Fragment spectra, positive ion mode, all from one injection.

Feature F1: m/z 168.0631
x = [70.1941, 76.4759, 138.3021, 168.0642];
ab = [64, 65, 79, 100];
Composition C6H11NNaO3+; not identified further. Another ion of the same compound would help confirm this. Some main peaks are unassigned, so the spectrum may be mixed.

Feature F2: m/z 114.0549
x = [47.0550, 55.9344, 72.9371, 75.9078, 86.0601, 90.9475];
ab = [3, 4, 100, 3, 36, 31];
C5H8NO2+; most likely C5H7NO2 as [M+H]+. No structure assigned. Some main peaks are unassigned, so the spectrum may be mixed.

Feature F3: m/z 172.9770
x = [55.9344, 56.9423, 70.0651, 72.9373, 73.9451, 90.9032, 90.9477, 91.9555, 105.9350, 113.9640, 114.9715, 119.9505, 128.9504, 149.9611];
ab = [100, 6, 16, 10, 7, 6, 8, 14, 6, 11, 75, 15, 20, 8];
Likely inorganic or metal-containing ion. (p = 0.80).

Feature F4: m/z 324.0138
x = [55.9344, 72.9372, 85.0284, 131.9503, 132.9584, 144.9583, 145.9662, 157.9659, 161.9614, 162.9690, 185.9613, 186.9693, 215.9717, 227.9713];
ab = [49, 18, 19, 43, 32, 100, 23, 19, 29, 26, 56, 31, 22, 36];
Likely inorganic or metal-containing ion. (p = 0.80).

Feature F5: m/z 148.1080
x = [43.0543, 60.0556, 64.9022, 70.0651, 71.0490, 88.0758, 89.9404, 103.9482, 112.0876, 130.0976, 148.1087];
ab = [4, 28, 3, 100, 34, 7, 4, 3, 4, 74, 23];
[M+H]+ of C5H13N3O2, probably 2-(4,4-dihydroxybutyl)guanidine, NC(N)=NCCCC(O)O. Likely class: Organonitrogen compounds. (p = 0.72).
Peak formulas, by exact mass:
  m/z 43.0543 C3H7+ loss of C2H7N3O2
  m/z 70.0651 C4H8N+ loss of CH6N2O2
  m/z 71.0490 C4H7O+ loss of CH7N3O
  m/z 88.0758 C4H10NO+ loss of CH4N2O
  m/z 112.0876 C5H10N3+ loss of 2 H2O
  m/z 130.0976 C5H12N3O+ loss of H2O
  m/z 148.1087 precursor
Ranked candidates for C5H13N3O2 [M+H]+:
  2-(4,4-dihydroxybutyl)guanidine, NC(N)=NCCCC(O)O, p=72%
  something else, p=28%

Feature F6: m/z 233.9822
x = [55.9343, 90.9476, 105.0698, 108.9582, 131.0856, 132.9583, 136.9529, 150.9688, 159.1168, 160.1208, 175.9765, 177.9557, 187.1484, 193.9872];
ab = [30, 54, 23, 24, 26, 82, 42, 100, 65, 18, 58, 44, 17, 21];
Reads as iron adduct ion (FeC6H10O6+). (p = 0.82).

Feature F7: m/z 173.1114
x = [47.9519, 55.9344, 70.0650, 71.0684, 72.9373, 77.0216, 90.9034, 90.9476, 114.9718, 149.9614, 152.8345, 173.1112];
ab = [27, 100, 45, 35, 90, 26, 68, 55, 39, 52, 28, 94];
Composition C7H14N3O2+; not identified further. The selected precursor is its M+1 isotope peak.

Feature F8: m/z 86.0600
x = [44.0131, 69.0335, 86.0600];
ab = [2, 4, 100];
C4H8NO+; most likely C4H7NO as [M+H]+. No structure assigned. A better scan would help confirm this. (p = 0.93).
Peak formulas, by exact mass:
  m/z 44.0131 CH2NO+ loss of C3H6
  m/z 69.0335 C4H5O+ loss of NH3
  m/z 86.0600 precursor

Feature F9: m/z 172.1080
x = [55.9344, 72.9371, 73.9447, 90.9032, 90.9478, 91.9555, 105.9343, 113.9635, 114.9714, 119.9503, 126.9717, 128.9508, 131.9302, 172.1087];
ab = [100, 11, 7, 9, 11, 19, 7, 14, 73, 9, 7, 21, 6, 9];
Composition C7H14N3O2+; not identified further. Another ion of the same compound would help confirm this. Some main peaks are unassigned, so the spectrum may be mixed.

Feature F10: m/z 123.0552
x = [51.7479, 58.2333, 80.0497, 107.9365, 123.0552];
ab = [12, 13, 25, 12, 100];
Composition C6H7N2O+; not identified further. A better scan would help confirm this.

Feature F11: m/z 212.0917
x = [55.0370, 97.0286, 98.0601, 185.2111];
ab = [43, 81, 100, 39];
C10H14NO4+; most likely C10H13NO4 as [M+H]+. No structure assigned. (p = 0.80).
Peak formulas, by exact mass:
  m/z 97.0286 C5H5O2+ loss of C5H9NO2
  m/z 98.0601 C5H8NO+ loss of C5H6O3

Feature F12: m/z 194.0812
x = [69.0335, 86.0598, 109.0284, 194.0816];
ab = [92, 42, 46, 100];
C10H12NO3+; most likely C10H11NO3 as [M+H]+. No structure assigned. (p = 0.88).
Peak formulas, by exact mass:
  m/z 69.0335 C4H5O+ loss of C6H7NO2
  m/z 86.0598 C4H8NO+ loss of C6H4O2
  m/z 109.0284 C6H5O2+ loss of C4H7NO
  m/z 194.0816 precursor

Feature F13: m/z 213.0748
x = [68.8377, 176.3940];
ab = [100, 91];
Composition C6H14KN4O2+; not identified further. Another ion of the same compound would help confirm this. Some main peaks are unassigned, so the spectrum may be mixed.

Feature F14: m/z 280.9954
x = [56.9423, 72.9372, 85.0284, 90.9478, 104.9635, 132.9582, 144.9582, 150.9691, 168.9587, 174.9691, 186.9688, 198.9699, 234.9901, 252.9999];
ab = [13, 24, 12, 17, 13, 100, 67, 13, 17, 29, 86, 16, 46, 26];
Likely inorganic or metal-containing ion. (p = 0.80).

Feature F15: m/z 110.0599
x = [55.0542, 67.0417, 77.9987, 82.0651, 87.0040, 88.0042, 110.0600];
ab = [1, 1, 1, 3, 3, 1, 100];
Best ion formula, uncertain: C6H8NO+.

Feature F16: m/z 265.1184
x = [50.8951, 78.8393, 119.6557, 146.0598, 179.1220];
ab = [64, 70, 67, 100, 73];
Best ion formula, uncertain: C13H17N2O4+. Some main peaks are unassigned, so the spectrum may be mixed.

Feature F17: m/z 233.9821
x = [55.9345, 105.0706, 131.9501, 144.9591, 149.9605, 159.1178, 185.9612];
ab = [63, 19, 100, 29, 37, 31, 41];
Likely inorganic or metal-containing ion. (p = 0.80).

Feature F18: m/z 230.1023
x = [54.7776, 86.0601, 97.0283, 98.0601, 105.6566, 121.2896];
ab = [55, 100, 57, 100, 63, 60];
Composition C10H16NO5+; not identified further. (p = 0.99).
Peak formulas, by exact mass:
  m/z 86.0601 C4H8NO+ loss of C6H8O4
  m/z 97.0283 C5H5O2+ loss of C5H11NO3
  m/z 98.0601 C5H8NO+ loss of C5H8O4
Ranked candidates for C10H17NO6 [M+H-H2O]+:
  1-[(2,3,4,5-tetrahydroxyoxan-2-yl)methyl]pyrrolidin-2-one, O=C1CCCN1CC1(O)OCC(O)C(O)C1O, p=7%
  O=C1CCCN1CC1(O)OC(CO)C(O)C1O (in silico), p=3%
  something else, p=90%

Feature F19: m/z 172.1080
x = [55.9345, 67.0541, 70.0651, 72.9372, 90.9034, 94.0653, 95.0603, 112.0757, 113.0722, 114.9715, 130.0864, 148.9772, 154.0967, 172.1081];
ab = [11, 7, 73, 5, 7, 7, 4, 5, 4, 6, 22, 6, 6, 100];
C7H14N3O2+; most likely C7H13N3O2 as [M+H]+. No structure assigned. Likely class: Pyrrolidines. (p = 0.90).
Peak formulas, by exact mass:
  m/z 67.0541 C5H7+ loss of C2H7N3O2
  m/z 70.0651 C4H8N+ loss of C3H6N2O2
  m/z 94.0653 C6H8N+ loss of CH6N2O2
  m/z 95.0603 C5H7N2+ loss of C2H7NO2
  m/z 112.0757 C6H10NO+ loss of CH4N2O
  m/z 130.0864 C6H12NO2+ loss of CH2N2
  m/z 154.0967 C7H12N3O+ loss of H2O
  m/z 172.1081 precursor
Ranked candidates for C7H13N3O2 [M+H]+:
  2-(1-carbamimidoylpyrrolidin-2-yl)acetic acid, N=C(N)N1CCCC1CC(=O)O, p=45%
  something else, p=55%

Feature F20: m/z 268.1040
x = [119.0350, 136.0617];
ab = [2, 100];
Tentatively Adenosine, Nc1ncnc2c1ncn2C1OC(CO)C(O)C1O (C10H13N5O4, [M+H]+). (p = 0.54).
Peak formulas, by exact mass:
  m/z 136.0617 C5H6N5+ loss of C5H8O4
Ranked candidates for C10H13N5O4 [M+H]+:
  Adenosine, Nc1ncnc2c1ncn2C1OC(CO)C(O)C1O, p=54%
  something else, p=46%

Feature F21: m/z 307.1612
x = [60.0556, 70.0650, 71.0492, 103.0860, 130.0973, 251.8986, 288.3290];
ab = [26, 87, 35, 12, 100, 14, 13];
Best ion formula, uncertain: C11H23N4O6+. Likely class: Carboxylic acids and derivatives. (p = 0.68).
Peak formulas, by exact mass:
  m/z 70.0650 C4H8N+
  m/z 71.0492 C4H7O+
  m/z 103.0860 C4H11N2O+
  m/z 130.0973 C5H12N3O+ loss of C6H11NO5
Ranked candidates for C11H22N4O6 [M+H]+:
  NC(N)=NCCCC(NC1OC(CO)C(O)C1O)C(=O)O, p=12%
  something else, p=88%

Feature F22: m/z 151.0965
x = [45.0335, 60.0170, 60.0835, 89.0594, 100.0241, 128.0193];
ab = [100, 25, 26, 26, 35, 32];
Tentatively Triethylene glycol, OCCOCCOCCO (C6H14O4, [M+H]+). Likely class: Organooxygen compounds. (p = 0.59).
Peak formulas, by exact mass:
  m/z 45.0335 C2H5O+ loss of C4H10O3
  m/z 89.0594 C4H9O2+ loss of C2H6O2
Ranked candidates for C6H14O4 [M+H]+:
  Triethylene glycol, OCCOCCOCCO, p=59%
  something else, p=41%

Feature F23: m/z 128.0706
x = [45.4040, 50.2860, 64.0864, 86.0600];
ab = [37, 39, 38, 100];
Composition C6H10NO2+; not identified further. Another ion of the same compound would help confirm this. Some main peaks are unassigned, so the spectrum may be mixed.

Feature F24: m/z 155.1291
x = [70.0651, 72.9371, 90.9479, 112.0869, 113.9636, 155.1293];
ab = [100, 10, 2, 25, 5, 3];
C7H15N4+; most likely C7H14N4 as [M+H]+. No structure assigned. (p = 0.88).
Peak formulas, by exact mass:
  m/z 70.0651 C4H8N+ loss of C3H7N3
  m/z 112.0869 C5H10N3+ loss of C2H5N
  m/z 155.1293 precursor

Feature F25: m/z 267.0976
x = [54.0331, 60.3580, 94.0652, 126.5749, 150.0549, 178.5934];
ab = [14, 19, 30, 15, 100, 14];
C12H15N2O5+; most likely C12H14N2O5 as [M+H]+. No structure assigned. (p = 0.77).
Peak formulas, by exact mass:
  m/z 54.0331 C3H4N+
  m/z 94.0652 C6H8N+ loss of C6H7NO5
  m/z 150.0549 C8H8NO2+ loss of C4H7NO3

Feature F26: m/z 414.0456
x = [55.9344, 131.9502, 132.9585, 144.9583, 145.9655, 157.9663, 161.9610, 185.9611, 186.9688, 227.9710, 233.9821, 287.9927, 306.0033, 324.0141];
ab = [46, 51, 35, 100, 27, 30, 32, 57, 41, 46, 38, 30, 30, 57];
Likely inorganic or metal-containing ion. (p = 0.65).

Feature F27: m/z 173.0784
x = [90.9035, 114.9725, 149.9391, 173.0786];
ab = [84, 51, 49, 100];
Composition C6H14NaO4+; not identified further. Another ion of the same compound would help confirm this. Some main peaks are unassigned, so the spectrum may be mixed.

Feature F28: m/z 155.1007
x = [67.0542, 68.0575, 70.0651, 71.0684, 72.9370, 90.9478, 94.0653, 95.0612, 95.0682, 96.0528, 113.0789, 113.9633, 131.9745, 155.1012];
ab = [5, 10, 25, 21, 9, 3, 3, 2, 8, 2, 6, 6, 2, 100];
Composition C7H12N3O+; not identified further. The selected precursor is its M+1 isotope peak.

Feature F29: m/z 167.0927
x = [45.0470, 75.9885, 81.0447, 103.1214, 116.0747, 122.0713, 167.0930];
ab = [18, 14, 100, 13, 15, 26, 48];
Precursor loses CH3NO to 122.0713. Small ions: 122.0713 C6H8N3+, 81.0447 C4H5N2+. Candidate ion formulas, none certain: C7H11N4O+ 0.09. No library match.
